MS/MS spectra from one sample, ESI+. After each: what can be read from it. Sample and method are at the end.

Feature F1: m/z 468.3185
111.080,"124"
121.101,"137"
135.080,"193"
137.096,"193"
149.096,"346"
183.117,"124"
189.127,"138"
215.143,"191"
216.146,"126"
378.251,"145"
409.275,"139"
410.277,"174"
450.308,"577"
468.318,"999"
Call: Neutral losses: H2O to 450.308. Composition C30H43O4+; not identified further. What was isolated is the M+1 isotope of that ion. (p = 0.93). tR 225 s.

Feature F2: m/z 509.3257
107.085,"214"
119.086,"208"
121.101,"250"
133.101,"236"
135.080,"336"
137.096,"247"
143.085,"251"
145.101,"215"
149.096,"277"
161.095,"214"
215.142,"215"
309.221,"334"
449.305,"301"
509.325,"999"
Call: Neutral losses: C2H4O2 to 449.305. Peaks explained: 449.305 C30H41O3+, 309.221 C22H29O+, 149.096 C10H13O+, 143.085 C11H11+, 135.080 C9H11O+, 121.101 C9H13+. Ion formula probably C32H45O5+. (p = 0.77). tR 225 s.

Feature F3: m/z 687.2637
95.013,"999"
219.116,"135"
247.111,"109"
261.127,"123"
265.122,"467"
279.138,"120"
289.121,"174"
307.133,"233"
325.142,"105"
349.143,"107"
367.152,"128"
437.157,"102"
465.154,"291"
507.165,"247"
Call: Small ions: 95.013 C5H3O2+. Tentative formulas, best first: C35H43O14+, score 0.21. tR 226 s.

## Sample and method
Acquired on: LTQ Orbitrap
Preparation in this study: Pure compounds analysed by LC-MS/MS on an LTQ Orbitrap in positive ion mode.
This injection: material: pure plant-isolated natural compound; method: LTQ Orbitrap, positive mode; run type: standard
Title: MSMS-Chooser-[PF078-Stds-01]
Tags: Natural produtcs, Plant isolated compounds, Pure compounds
